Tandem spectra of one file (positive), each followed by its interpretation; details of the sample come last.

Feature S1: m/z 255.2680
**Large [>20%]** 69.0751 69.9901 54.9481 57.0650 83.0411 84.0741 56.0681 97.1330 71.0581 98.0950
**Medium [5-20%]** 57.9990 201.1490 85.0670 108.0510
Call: Best ion formula, uncertain: C17H35O+. A better scan would help confirm this. Much of the strong signal is not assigned to this ion. tR 19.8 min.

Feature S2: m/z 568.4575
**Large [>20%]** 370.3791 369.3720 [C24H49O2+] 368.4260
**Medium [5-20%]** 124.1190 313.2801 312.3370 311.3391
**Small [<5%]** 396.3760 81.0851 102.0201 395.3590
Call: Best ion formula, uncertain: C33H62NO6+. A better scan would help confirm this. tR 19.9 min.

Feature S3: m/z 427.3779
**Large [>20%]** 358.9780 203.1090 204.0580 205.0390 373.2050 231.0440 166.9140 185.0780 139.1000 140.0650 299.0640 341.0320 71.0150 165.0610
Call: Ion formula C26H51O4+; adduct and structure open. A better scan would help confirm this. Much of the strong signal is not assigned to this ion. tR 19.9 min.

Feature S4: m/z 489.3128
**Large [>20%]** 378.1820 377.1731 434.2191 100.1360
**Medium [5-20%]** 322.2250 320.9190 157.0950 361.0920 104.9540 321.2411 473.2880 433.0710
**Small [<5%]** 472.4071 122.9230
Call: Ion formula C29H46O4P+; adduct and structure open. A better scan would help confirm this. Much of the strong signal is not assigned to this ion. tR 19.9 min.

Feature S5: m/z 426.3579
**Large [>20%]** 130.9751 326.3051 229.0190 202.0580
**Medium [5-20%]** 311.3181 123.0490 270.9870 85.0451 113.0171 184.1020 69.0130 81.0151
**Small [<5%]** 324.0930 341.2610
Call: Best ion formula, uncertain: C25H48NO4+. Much of the strong signal is not assigned to this ion. tR 19.9 min.

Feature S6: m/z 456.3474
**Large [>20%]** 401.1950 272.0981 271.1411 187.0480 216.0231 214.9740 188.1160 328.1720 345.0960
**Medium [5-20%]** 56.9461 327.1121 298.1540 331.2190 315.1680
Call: Best ion formula, uncertain: C29H46NO3+. A better scan would help confirm this. Much of the strong signal is not assigned to this ion. tR 19.9 min.

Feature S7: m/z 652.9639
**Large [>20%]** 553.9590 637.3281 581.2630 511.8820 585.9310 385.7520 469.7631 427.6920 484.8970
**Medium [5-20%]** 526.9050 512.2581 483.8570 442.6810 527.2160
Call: Reads as inorganic or metal-containing ion. tR 19.9 min.

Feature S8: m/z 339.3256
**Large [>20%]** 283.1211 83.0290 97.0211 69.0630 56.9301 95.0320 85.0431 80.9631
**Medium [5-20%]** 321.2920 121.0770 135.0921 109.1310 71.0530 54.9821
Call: Best ion formula, uncertain: C22H43O2+. tR 19.9 min.

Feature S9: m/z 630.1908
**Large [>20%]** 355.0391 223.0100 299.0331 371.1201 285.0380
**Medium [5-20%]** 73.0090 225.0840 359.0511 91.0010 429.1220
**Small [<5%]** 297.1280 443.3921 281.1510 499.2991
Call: Formula candidates: C27H33N3NaO13+ 0.25; C33H32N3O8S+ 0.11. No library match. tR 19.9 min.

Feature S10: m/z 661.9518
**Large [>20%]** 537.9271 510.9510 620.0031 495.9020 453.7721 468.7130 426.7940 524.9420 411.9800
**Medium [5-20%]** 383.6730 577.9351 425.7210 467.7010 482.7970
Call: Reads as inorganic or metal-containing ion. tR 19.8 min.

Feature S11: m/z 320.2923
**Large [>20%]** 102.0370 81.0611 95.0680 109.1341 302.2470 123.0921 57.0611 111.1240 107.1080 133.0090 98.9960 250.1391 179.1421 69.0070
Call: Best ion formula, uncertain: C19H39NNaO+. This ion alone may not settle the call. Much of the strong signal is not assigned to this ion. tR 19.9 min.

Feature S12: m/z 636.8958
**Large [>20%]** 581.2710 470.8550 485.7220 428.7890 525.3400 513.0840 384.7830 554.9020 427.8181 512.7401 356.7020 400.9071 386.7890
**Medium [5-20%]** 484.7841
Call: Reads as inorganic or metal-containing ion. tR 19.9 min.

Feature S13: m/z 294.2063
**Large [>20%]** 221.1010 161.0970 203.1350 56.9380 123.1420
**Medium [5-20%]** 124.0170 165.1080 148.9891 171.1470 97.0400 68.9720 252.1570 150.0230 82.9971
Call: Best ion formula, uncertain: C17H28NO3+. Much of the strong signal is not assigned to this ion. tR 19.9 min.

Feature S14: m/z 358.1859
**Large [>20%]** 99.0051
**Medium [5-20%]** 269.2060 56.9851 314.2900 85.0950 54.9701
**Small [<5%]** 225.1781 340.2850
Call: Best ion formula, uncertain: C17H28NO7+. A better scan would help confirm this. Much of the strong signal is not assigned to this ion. tR 19.8 min.

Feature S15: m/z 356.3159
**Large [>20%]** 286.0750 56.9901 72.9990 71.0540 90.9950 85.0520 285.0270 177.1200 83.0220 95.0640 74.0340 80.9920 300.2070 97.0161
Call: Best ion formula, uncertain: C21H42NO3+. Much of the strong signal is not assigned to this ion. tR 19.9 min.

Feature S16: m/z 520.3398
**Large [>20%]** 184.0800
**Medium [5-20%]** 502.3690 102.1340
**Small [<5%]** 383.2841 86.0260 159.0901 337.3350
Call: Ion formula C26H51NO7P+; adduct and structure open. A better scan would help confirm this. tR 19.9 min.

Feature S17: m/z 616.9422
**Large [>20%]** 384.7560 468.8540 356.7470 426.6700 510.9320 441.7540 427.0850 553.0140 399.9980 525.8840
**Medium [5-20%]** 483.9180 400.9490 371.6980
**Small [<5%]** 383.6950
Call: Reads as inorganic or metal-containing ion. tR 19.8 min.

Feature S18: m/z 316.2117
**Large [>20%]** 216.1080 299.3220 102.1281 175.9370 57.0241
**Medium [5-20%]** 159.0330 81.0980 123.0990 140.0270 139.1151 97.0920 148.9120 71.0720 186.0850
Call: Best ion formula, uncertain: C16H30NO5+. A better scan would help confirm this. Much of the strong signal is not assigned to this ion. tR 19.9 min.

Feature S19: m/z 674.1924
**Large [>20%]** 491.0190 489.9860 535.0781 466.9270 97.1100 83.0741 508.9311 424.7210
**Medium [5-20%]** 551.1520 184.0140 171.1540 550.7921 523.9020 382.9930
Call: Best ion formula, uncertain: C28H36NO18+. tR 19.8 min.

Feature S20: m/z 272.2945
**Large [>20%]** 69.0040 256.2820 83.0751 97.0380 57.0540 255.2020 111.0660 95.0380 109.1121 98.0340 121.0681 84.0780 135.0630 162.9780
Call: Ion formula C17H38NO+; adduct and structure open. A better scan would help confirm this. Much of the strong signal is not assigned to this ion. tR 19.9 min.

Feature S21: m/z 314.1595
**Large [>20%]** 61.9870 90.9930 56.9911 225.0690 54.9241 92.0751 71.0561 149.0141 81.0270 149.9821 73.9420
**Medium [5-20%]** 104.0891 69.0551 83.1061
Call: Best ion formula, uncertain: C15H24NO6+. tR 19.8 min.

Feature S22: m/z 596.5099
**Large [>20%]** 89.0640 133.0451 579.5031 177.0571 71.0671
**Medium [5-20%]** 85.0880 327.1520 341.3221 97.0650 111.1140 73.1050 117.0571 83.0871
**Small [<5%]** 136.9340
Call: Ion formula C32H70NO8+; adduct and structure open. A better scan would help confirm this. Much of the strong signal is not assigned to this ion. tR 19.8 min.

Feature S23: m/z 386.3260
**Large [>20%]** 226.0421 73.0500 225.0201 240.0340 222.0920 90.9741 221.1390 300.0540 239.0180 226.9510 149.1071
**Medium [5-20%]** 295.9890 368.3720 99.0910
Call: Best ion formula, uncertain: C22H44NO4+. A better scan would help confirm this. Much of the strong signal is not assigned to this ion. tR 19.9 min.

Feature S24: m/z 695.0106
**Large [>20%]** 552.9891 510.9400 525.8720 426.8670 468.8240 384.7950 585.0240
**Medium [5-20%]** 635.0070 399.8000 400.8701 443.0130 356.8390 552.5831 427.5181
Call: Reads as inorganic or metal-containing ion. tR 19.9 min.

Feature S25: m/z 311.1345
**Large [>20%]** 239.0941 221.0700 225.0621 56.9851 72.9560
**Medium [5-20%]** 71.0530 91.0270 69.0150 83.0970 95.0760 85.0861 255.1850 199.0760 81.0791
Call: Reads as siloxane background ion. A better scan would help confirm this. tR 19.9 min.

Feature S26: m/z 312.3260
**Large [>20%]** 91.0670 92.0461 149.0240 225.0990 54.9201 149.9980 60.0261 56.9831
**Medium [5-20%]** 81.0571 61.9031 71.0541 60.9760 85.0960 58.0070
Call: Ion formula C20H42NO+; adduct and structure open. A better scan would help confirm this. Much of the strong signal is not assigned to this ion. tR 19.9 min.

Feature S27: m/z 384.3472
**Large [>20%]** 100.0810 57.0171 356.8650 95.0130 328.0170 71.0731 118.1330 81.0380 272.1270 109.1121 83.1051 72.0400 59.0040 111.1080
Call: Formula: undetermined. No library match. tR 19.9 min.

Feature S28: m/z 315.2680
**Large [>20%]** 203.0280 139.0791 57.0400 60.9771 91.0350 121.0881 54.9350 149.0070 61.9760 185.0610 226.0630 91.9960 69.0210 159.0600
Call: Formula: undetermined. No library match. tR 19.9 min.

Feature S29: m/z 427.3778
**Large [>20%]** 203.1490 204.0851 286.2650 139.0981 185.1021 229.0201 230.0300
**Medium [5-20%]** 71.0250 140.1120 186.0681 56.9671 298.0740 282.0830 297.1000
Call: Ion formula C26H51O4+; adduct and structure open. A better scan would help confirm this. Much of the strong signal is not assigned to this ion. tR 19.8 min.

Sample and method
Species: Homo sapiens
MS platform: Orbitrap Eclipse
Material: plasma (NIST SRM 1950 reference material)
Method: MS/MS in quadrupole linear ion trap
Data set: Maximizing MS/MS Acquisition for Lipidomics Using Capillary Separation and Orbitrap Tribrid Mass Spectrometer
Tags: lipidomics, nanoLC, tribrid instrument
